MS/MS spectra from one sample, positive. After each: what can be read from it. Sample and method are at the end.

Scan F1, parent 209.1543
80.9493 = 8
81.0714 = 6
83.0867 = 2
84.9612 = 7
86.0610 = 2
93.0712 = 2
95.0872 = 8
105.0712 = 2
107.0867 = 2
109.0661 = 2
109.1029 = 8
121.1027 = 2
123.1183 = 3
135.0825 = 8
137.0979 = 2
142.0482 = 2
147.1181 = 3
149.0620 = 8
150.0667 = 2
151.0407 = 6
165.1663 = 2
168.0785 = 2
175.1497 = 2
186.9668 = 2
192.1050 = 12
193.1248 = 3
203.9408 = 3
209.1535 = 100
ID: Ion formula probably C13H21O2+. A better scan would help confirm this. Eluted at 4.8 min.

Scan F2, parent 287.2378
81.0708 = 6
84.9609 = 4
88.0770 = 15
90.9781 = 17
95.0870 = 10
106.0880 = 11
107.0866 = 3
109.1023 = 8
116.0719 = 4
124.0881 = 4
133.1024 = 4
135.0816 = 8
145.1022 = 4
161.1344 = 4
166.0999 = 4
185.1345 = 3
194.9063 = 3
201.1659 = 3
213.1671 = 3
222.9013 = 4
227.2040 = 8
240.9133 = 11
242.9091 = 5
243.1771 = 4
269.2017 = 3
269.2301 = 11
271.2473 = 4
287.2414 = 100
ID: Low-mass fragments fit 145.1022 C11H13+, 135.0816 C9H11O+, 133.1024 C10H13+, 109.1023 C8H13+, 107.0866 C8H11+, 81.0708 C6H9+. No confident formula. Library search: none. Eluted at 4.9 min.

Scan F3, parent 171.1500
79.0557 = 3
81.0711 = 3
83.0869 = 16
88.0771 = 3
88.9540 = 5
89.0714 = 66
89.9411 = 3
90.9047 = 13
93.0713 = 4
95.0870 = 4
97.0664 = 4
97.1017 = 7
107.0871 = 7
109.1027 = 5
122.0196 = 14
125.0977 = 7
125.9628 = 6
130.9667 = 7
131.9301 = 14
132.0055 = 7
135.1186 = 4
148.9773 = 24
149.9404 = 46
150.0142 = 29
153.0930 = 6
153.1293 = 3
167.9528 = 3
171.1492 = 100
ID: C9H19N2O+; most likely C9H18N2O as [M+H]+. No structure assigned. Eluted at 4.8 min.

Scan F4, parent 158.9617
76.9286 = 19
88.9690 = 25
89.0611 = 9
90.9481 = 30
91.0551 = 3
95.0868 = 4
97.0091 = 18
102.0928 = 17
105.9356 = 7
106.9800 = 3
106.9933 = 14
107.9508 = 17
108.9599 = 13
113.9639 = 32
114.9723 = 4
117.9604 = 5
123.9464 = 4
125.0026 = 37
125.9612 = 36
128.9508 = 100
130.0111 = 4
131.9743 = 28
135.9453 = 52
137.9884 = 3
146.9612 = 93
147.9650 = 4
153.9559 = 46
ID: Likely inorganic or metal-containing ion. Eluted at 4.7 min.

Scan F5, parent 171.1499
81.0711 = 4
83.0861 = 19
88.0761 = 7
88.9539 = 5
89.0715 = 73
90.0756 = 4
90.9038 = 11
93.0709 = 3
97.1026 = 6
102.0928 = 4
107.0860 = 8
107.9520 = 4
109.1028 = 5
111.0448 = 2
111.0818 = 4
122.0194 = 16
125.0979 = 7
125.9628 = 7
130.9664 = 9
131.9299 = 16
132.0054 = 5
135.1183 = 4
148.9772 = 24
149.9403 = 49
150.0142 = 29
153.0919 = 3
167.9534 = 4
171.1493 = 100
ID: C9H19N2O+; most likely C9H18N2O as [M+H]+. No structure assigned. Eluted at 4.9 min.

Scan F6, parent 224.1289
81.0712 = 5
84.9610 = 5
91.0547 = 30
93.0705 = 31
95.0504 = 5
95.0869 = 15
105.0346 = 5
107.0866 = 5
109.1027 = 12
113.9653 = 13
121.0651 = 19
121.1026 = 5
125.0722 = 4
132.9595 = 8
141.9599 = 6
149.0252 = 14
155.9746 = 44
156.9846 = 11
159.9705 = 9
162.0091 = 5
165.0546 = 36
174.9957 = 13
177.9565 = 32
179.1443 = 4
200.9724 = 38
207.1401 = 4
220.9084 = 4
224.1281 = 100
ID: Ion formula probably C12H18NO3+. Eluted at 4.9 min.

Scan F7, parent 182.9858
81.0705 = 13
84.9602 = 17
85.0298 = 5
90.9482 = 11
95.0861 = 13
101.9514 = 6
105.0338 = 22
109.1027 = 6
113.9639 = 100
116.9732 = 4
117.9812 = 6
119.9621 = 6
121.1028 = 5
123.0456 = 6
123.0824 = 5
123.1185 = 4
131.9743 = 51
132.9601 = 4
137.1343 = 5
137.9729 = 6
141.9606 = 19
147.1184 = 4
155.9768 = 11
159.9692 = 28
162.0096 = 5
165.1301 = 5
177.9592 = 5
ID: Likely inorganic or metal-containing ion. Eluted at 4.9 min.

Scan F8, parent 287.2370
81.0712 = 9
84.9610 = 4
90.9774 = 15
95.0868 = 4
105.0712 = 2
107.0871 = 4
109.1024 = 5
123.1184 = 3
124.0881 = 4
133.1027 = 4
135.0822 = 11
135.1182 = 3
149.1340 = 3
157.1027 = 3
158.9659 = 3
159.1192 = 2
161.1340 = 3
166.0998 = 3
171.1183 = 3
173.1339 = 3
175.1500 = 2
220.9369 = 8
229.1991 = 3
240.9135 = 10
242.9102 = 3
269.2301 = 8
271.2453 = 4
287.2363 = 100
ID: Ion formula probably C20H31O+. A better scan would help confirm this. Eluted at 4.8 min.

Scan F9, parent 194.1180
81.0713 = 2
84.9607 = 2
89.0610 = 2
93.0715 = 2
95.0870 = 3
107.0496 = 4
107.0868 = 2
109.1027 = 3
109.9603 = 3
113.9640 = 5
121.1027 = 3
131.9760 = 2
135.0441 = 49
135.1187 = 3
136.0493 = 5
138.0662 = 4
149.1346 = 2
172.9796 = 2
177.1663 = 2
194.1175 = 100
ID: Ion formula C11H16NO2+; adduct and structure open. A better scan would help confirm this. Eluted at 4.8 min.
Assigned peaks: m/z 107.0496 C7H7O+; m/z 135.0441 C8H7O2+; m/z 194.1175 C11H16NO2+ precursor

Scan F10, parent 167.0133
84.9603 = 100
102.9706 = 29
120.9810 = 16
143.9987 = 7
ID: Likely inorganic or metal-containing ion. Eluted at 4.9 min.

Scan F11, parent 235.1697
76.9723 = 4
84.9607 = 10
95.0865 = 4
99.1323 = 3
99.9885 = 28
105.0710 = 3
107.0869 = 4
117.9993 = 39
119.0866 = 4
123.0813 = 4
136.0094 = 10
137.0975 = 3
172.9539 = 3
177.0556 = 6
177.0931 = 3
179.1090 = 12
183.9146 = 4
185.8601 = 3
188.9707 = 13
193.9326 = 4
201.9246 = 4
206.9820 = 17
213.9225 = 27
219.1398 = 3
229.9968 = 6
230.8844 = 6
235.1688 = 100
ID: Neutral losses: C4H8 to 179.1090. Low-mass fragments fit 123.0813 C8H11O+, 119.0866 C9H11+, 95.0865 C7H11+. No confident formula. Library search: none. Eluted at 4.9 min.

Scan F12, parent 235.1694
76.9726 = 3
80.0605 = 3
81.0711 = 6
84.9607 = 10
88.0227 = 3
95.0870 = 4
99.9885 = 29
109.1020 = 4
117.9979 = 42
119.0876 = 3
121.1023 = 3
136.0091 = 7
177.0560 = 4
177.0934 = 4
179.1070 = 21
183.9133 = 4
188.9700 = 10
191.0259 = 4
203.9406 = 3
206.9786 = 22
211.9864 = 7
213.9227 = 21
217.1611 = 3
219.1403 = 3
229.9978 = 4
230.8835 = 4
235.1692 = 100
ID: Ion formula probably C15H23O2+. This spectrum alone may not be enough to confirm it. Eluted at 4.8 min.

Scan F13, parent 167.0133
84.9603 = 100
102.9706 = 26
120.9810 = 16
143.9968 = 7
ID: Likely inorganic or metal-containing ion. Eluted at 4.9 min.

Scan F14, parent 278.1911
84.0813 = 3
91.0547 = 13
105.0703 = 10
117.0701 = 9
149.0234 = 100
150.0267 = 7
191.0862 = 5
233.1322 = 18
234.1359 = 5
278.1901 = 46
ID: Ion formula C20H24N+; adduct and structure open. Some main peaks are unassigned, so the spectrum may be mixed. Eluted at 4.8 min.

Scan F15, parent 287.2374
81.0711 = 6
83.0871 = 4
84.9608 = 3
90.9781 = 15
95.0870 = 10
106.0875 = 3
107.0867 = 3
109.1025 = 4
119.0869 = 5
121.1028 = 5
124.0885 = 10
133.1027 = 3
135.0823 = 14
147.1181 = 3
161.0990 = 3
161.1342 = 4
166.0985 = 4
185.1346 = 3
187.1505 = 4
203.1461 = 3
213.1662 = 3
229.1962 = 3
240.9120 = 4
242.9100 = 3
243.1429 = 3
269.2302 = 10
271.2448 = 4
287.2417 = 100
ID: Low-mass fragments fit 147.1181 C11H15+. No confident formula. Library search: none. Eluted at 4.9 min.

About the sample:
MS platform: Q Exactive
Preparation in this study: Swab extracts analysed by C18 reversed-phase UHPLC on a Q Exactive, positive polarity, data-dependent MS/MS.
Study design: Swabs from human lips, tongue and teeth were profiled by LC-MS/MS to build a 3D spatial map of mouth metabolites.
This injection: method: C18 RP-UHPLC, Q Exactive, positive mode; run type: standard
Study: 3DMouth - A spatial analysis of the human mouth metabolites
